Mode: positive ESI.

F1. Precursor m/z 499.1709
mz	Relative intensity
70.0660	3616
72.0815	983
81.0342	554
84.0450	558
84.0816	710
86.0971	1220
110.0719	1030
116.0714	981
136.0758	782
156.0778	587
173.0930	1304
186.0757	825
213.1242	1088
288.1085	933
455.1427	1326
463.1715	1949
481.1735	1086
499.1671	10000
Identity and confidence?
Fragments with one fitting formula: 173.0930 C7H13N2O3+, 156.0778 C6H10N3O2+, 116.0714 C5H10NO2+, 110.0719 C5H8N3+, 86.0971 C5H12N+, 84.0816 C5H10N+, 84.0450 C4H6NO+, 81.0342 C5H5O+, 72.0815 C4H10N+, 70.0660 C4H8N+. Commonly read as 110.0719 (histidine immonium), 86.0971 (leucine or isoleucine immonium), 84.0816 (lysine or pipecolate immonium), though other structures fit. Formula: undetermined. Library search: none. It comes off at 6.4 min.

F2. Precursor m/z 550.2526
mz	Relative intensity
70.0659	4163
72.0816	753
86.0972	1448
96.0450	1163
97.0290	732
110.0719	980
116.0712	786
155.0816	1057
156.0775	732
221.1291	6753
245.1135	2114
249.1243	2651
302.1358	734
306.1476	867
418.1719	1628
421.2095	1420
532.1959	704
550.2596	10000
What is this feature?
Fragments with one fitting formula: 156.0775 C6H10N3O2+, 116.0712 C5H10NO2+, 110.0719 C5H8N3+, 97.0290 C5H5O2+, 96.0450 C5H6NO+, 86.0972 C5H12N+, 72.0816 C4H10N+, 70.0659 C4H8N+. Commonly read as 86.0972 (leucine or isoleucine immonium), 70.0659 (proline immonium), though other structures fit. Formula: undetermined. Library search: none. It comes off at 6.5 min.

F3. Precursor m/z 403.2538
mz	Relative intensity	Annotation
70.0659	927	C4H8N+
72.0815	10000	C4H10N+
86.0971	6606	C5H12N+
116.0710	331
129.1027	1573	C6H13N2O+
134.0453	316
143.1182	1322	C7H15N2O+
144.1024	718	C7H14NO2+
157.0976	2393	C7H13N2O2+
158.1179	388
171.1133	3315	C8H15N2O2+
215.1393	299
225.1602	320
233.1114	1344
233.1479	667
241.1551	710	C12H21N2O3+
271.1271	299
290.1357	293
Identity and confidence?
Ion C18H35N4O6+, likely [M+H]+ of C18H34N4O6; structure open. It comes off at 6.4 min.

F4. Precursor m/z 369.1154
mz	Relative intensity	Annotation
70.0659	935
72.0815	348
84.0450	353
84.0815	257
86.0971	597
96.0451	295
110.0719	384
116.0710	422
129.0660	240
155.0819	540
238.0930	303
252.1420	323
254.1494	225
281.0639	10000	C11H14NaO7+
282.0703	628
305.1151	697
351.1599	481
369.1144	3850	C15H22NaO9+ precursor
What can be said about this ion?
Ion formula probably C15H22NaO9+. This spectrum alone may not be enough to confirm it. It comes off at 6.4 min.

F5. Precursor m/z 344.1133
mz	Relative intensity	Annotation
70.0659	9692	C4H8N+
72.0816	3225	C4H10N+
86.0971	3904
116.0711	1506	C5H10NO2+
126.0557	842	C6H8NO2+
130.0867	765	C6H12NO2+
144.1023	854
157.0972	950
173.0600	1001	C11H9O2+
173.0927	794
183.1496	8369
201.0552	1842	C12H9O3+
201.1239	688
211.1445	1262
212.1041	934
219.0657	10000	C12H11O4+
247.1293	811
344.1170	3059	C18H18NO6+ precursor
Annotation?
Ion formula probably C18H18NO6+. It comes off at 6.4 min.

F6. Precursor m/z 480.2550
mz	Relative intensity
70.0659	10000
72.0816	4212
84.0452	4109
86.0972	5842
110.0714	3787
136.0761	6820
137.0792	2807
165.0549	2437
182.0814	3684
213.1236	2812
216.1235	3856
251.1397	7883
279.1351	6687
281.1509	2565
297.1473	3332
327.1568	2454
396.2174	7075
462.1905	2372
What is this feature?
Fragments with one fitting formula: 136.0761 C8H10NO+, 110.0714 C5H8N3+, 86.0972 C5H12N+, 84.0452 C4H6NO+, 72.0816 C4H10N+, 70.0659 C4H8N+. Commonly read as 136.0761 (tyrosine immonium), 110.0714 (histidine immonium), 86.0972 (leucine or isoleucine immonium), though other structures fit. Formula: undetermined. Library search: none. It comes off at 6.5 min.

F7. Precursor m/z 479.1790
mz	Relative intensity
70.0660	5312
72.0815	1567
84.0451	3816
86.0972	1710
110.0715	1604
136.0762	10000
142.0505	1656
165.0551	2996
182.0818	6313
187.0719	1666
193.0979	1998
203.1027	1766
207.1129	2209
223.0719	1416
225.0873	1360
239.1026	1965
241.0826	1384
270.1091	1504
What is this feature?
Fragments with one fitting formula: 142.0505 C6H8NO3+, 136.0762 C8H10NO+, 110.0715 C5H8N3+, 86.0972 C5H12N+, 84.0451 C4H6NO+, 72.0815 C4H10N+, 70.0660 C4H8N+. Commonly read as 136.0762 (tyrosine immonium), 110.0715 (histidine immonium), 86.0972 (leucine or isoleucine immonium), though other structures fit. Formula: undetermined. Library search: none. It comes off at 6.4 min.

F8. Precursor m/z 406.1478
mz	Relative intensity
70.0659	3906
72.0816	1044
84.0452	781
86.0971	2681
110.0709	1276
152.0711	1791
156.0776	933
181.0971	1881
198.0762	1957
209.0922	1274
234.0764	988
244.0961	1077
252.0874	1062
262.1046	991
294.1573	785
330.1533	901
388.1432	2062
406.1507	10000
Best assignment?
Precursor loses C6H10O5 to 244.0961. Fragments with one fitting formula: 156.0776 C6H10N3O2+, 152.0711 C8H10NO2+, 86.0971 C5H12N+, 84.0452 C4H6NO+, 72.0816 C4H10N+, 70.0659 C4H8N+. Commonly read as 86.0971 (leucine or isoleucine immonium), 84.0452 (glutamate or glutamine fragment), 70.0659 (proline immonium), though other structures fit. Formula: undetermined. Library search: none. It comes off at 6.4 min.

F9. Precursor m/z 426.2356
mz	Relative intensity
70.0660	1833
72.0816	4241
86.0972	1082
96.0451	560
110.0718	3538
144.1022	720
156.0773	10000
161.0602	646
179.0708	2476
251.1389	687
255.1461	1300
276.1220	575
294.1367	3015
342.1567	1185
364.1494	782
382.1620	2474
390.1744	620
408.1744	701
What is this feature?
Fragments with one fitting formula: 156.0773 C6H10N3O2+, 144.1022 C7H14NO2+, 110.0718 C5H8N3+, 96.0451 C5H6NO+, 86.0972 C5H12N+, 72.0816 C4H10N+, 70.0660 C4H8N+. Commonly read as 110.0718 (histidine immonium), 70.0660 (proline immonium), though other structures fit. Formula: undetermined. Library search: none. It comes off at 6.4 min.

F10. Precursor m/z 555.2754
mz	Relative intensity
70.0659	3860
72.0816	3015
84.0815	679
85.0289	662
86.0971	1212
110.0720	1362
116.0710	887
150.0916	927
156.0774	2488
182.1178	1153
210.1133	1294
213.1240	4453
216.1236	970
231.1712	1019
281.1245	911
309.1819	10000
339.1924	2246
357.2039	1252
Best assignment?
Precursor loses C12H20O10 to 231.1712. Fragments with one fitting formula: 156.0774 C6H10N3O2+, 150.0916 C9H12NO+, 116.0710 C5H10NO2+, 110.0720 C5H8N3+, 86.0971 C5H12N+, 85.0289 C4H5O2+, 84.0815 C5H10N+, 72.0816 C4H10N+, 70.0659 C4H8N+. Commonly read as 70.0659 (proline immonium), though other structures fit. Formula: undetermined. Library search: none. It comes off at 6.4 min.

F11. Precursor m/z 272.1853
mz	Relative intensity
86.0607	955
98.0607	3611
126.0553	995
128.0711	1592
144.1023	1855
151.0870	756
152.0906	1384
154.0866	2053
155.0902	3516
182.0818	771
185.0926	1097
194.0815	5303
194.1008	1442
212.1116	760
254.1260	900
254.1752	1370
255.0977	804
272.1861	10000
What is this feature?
Precursor loses H2O to 254.1752. Fragments with one fitting formula: 154.0866 C8H12NO2+, 144.1023 C7H14NO2+, 128.0711 C6H10NO2+, 126.0553 C6H8NO2+, 98.0607 C5H8NO+, 86.0607 C4H8NO+. Formula: undetermined. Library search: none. It comes off at 6.5 min.

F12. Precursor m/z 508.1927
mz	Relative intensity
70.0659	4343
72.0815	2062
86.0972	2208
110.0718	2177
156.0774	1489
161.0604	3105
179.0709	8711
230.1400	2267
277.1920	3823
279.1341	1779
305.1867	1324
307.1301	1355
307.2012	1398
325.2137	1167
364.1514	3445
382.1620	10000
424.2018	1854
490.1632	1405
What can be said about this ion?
Fragments with one fitting formula: 156.0774 C6H10N3O2+, 110.0718 C5H8N3+, 86.0972 C5H12N+, 72.0815 C4H10N+, 70.0659 C4H8N+. Commonly read as 110.0718 (histidine immonium), 86.0972 (leucine or isoleucine immonium), 70.0659 (proline immonium), though other structures fit. Formula: undetermined. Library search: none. It comes off at 6.5 min.

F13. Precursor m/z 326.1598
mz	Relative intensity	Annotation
70.0659	4497	C4H8N+
86.0971	1107	C5H12N+
88.0764	3193	C4H10NO+
109.0528	3152	C6H7NO+•
130.0867	886	C6H12NO2+
137.0601	10000	C8H9O2+
178.0868	6631	C10H12NO2+
180.1024	856	C10H14NO2+
183.1497	2322
188.1075	1588	C12H14NO+
206.1180	1251	C12H16NO2+
211.1448	1367
213.1240	6201
238.1080	925	C12H16NO4+
248.1288	4185	C14H18NO3+
266.1391	2781	C14H20NO4+
308.1593	1346
326.1611	9922	C16H24NO6+ precursor
Identity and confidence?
Ion formula probably C16H24NO6+. It comes off at 6.4 min.

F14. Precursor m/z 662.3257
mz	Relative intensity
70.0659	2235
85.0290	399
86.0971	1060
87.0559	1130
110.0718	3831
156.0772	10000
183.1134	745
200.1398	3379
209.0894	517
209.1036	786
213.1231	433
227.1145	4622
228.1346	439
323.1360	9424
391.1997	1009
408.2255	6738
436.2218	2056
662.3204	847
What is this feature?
Fragments with one fitting formula: 156.0772 C6H10N3O2+, 110.0718 C5H8N3+, 87.0559 C3H7N2O+, 86.0971 C5H12N+, 70.0659 C4H8N+. Commonly read as 110.0718 (histidine immonium), 70.0659 (proline immonium), though other structures fit. Formula: undetermined. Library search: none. It comes off at 6.4 min.

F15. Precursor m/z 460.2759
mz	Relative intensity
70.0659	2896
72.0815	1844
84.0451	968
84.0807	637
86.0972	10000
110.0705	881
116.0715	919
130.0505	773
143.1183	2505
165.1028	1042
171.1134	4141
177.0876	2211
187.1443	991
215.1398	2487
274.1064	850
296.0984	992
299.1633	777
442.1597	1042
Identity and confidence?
Fragments with one fitting formula: 171.1134 C8H15N2O2+, 165.1028 C9H13N2O+, 143.1183 C7H15N2O+, 130.0505 C5H8NO3+, 116.0715 C5H10NO2+, 86.0972 C5H12N+, 84.0807 C5H10N+, 84.0451 C4H6NO+, 72.0815 C4H10N+, 70.0659 C4H8N+. Commonly read as 86.0972 (leucine or isoleucine immonium), 70.0659 (proline immonium), though other structures fit. Candidate ion formulas, none certain: C20H38N5O7+ 0.14. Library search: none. It comes off at 6.4 min.

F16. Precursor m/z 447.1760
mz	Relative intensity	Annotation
70.0660	987	C4H8N+
72.0816	1196	C4H10N+
73.0292	553	C3H5O2+
85.0293	352	C4H5O2+
86.0971	1262	C5H12N+
97.0292	563	C5H5O2+
110.0722	360
115.0393	379	C5H7O3+
183.1135	2859	C9H15N2O2+
187.1450	435	C9H19N2O2+
197.1293	334	C10H17N2O2+
201.1234	390	C9H17N2O3+
213.1243	1027	C10H17N2O3+
267.1388	338	C18H19O2+
315.1595	356	C19H23O4+
339.1335	384	C16H21NO7+•
429.1700	382
447.1780	10000	C22H27N2O8+ precursor
What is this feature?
Ion C22H27N2O8+, likely [M+H]+ of C22H26N2O8; structure open. A better scan would help confirm this. It comes off at 6.4 min.

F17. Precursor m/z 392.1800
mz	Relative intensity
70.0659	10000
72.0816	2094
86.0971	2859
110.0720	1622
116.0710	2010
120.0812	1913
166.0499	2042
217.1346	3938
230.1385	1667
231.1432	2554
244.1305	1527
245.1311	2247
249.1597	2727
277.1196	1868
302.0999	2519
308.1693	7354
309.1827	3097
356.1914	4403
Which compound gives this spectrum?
Fragments with one fitting formula: 120.0812 C8H10N+, 116.0710 C5H10NO2+, 110.0720 C5H8N3+, 86.0971 C5H12N+, 72.0816 C4H10N+, 70.0659 C4H8N+. Commonly read as 120.0812 (phenylalanine immonium), 110.0720 (histidine immonium), 86.0971 (leucine or isoleucine immonium), though other structures fit. Formula: undetermined. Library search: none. It comes off at 6.4 min.

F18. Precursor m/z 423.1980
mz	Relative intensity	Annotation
70.0659	10000	C4H8N+
72.0816	3909	C4H10N+
81.0343	3458	C5H5O+
86.0972	7143	C5H12N+
97.0290	2494	C5H5O2+
110.0712	4135
207.1127	2434
208.0611	8486	C10H10NO4+
213.1240	3332	C10H17N2O3+
221.1286	2888	C12H17N2O2+
238.0714	2486
244.1190	4784	C11H18NO5+
248.1763	4869
249.1238	2871
329.1509	5919
339.1551	8039
387.1760	2654
405.1697	6691
Best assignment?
Ion formula probably C17H31N2O10+. This spectrum alone may not be enough to confirm it. It comes off at 6.4 min.

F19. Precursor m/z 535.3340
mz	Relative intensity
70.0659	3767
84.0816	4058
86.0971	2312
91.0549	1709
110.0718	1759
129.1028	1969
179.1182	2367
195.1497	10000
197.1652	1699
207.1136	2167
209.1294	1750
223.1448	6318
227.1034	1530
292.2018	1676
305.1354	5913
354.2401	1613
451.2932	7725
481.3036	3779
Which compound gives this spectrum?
Precursor loses 3 H2O to 481.3036. Fragments with one fitting formula: 129.1028 C6H13N2O+, 110.0718 C5H8N3+, 91.0549 C7H7+, 86.0971 C5H12N+, 84.0816 C5H10N+, 70.0659 C4H8N+. Commonly read as 110.0718 (histidine immonium), 91.0549 (benzyl or tropylium), 86.0971 (leucine or isoleucine immonium), though other structures fit. Formula: undetermined. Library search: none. It comes off at 6.4 min.

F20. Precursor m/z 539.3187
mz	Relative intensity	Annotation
70.0659	2632	C4H8N+
72.0816	1609	C4H10N+
81.0340	282
84.0449	247
84.0813	334
86.0971	593	C5H12N+
110.0718	801	C5H8N3+
116.0709	331
147.0768	1338	C5H11N2O3+
156.0773	352
169.1341	1010	C9H17N2O+
197.1290	2893	C10H17N2O2+
213.1239	301
227.1023	641
240.1355	894	C11H18N3O3+
244.1299	10000	C10H18N3O4+
296.1983	373
521.2161	291
What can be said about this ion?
[M+H]+ of C25H42N6O7; a weak lead is CC(C)C(N)C(=O)N1CCCC1C(=O)NC(C(=O)N1CCCC1C(=O)NC(CCC(N)=O)C(=O)O)C(C)C or something close to it. It comes off at 6.4 min.
Structure candidates for C25H42N6O7 [M+H]+, most likely first: CC(C)C(N)C(=O)N1CCCC1C(=O)NC(C(=O)N1CCCC1C(=O)NC(CCC(N)=O)C(=O)O)C(C)C, p=0.60 | not listed, p=0.40

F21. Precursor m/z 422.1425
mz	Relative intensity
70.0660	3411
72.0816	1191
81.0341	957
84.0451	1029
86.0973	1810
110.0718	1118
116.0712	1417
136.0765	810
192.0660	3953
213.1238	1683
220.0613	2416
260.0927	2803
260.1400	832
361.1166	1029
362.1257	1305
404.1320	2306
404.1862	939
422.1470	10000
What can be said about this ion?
Fragments with one fitting formula: 136.0765 C8H10NO+, 116.0712 C5H10NO2+, 110.0718 C5H8N3+, 86.0973 C5H12N+, 84.0451 C4H6NO+, 81.0341 C5H5O+, 72.0816 C4H10N+, 70.0660 C4H8N+. Commonly read as 136.0765 (tyrosine immonium), 110.0718 (histidine immonium), 86.0973 (leucine or isoleucine immonium), though other structures fit. Formula: undetermined. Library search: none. It comes off at 6.4 min.

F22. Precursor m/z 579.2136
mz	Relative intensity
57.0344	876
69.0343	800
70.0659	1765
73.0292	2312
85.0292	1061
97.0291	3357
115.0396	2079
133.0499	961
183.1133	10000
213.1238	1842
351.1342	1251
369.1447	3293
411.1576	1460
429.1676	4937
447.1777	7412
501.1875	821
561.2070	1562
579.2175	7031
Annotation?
Precursor loses H2O to 561.2070. Fragments with one fitting formula: 115.0396 C5H7O3+, 97.0291 C5H5O2+, 85.0292 C4H5O2+, 73.0292 C3H5O2+, 70.0659 C4H8N+, 69.0343 C4H5O+. Commonly read as 70.0659 (proline immonium), though other structures fit. Formula: undetermined. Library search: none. It comes off at 6.5 min.

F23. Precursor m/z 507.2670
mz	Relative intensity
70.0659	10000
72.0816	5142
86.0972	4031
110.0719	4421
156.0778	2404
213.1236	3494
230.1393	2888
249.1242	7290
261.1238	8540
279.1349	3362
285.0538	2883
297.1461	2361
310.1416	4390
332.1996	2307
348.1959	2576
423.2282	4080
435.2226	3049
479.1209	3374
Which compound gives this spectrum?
Fragments with one fitting formula: 156.0778 C6H10N3O2+, 110.0719 C5H8N3+, 86.0972 C5H12N+, 72.0816 C4H10N+, 70.0659 C4H8N+. Commonly read as 110.0719 (histidine immonium), 86.0972 (leucine or isoleucine immonium), 70.0659 (proline immonium), though other structures fit. Formula: undetermined. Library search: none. It comes off at 6.4 min.

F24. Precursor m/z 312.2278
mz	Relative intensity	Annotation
70.0659	2269	C4H8N+
72.0816	625	C4H10N+
81.0343	903	C5H5O+
86.0972	1140	C5H12N+
138.0920	656	C8H12NO+
180.0638	1223
197.1651	625	C11H21N2O+
215.1398	1197	C10H19N2O3+
225.1606	5107	C12H21N2O2+
234.0748	732
235.1083	767
253.1190	821
267.1351	624
294.0969	705
294.1358	887
294.2179	1205	C16H28N3O2+
295.1302	718
312.2293	10000	C16H30N3O3+ precursor
What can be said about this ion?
Ion formula probably C16H30N3O3+. It comes off at 6.4 min.

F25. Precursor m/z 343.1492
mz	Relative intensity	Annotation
70.0659	6812	C4H8N+
72.0816	1059	C4H10N+
81.0342	1364	C5H5O+
86.0971	2087	C5H12N+
110.0719	2668
116.0711	927	C5H10NO2+
126.0558	789	C6H8NO2+
156.0773	1287
173.0602	875	C11H9O2+
179.0820	764	C9H11N2O2+
181.0498	1448	C9H9O4+
183.1498	1136	C10H19N2O+
193.0980	762	C10H13N2O2+
201.0549	1749	C12H9O3+
211.1086	1231	C10H15N2O3+
219.0658	10000	C12H11O4+
249.1604	1056
325.1452	1008
What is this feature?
Ion formula probably C15H23N2O7+. This ion alone may not settle the call. It comes off at 6.5 min.

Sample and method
Source given for the study: cereal vinegar sediment (food)
Mass spectrometer: Q Exactive HF-X
Preparation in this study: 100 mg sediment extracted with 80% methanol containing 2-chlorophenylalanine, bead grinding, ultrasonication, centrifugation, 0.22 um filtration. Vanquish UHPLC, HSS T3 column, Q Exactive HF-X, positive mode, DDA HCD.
Sample: material: cereal vinegar sediment; extract: 80% methanol; method: positive mode, HSS T3, Q Exactive HF-X
Dataset: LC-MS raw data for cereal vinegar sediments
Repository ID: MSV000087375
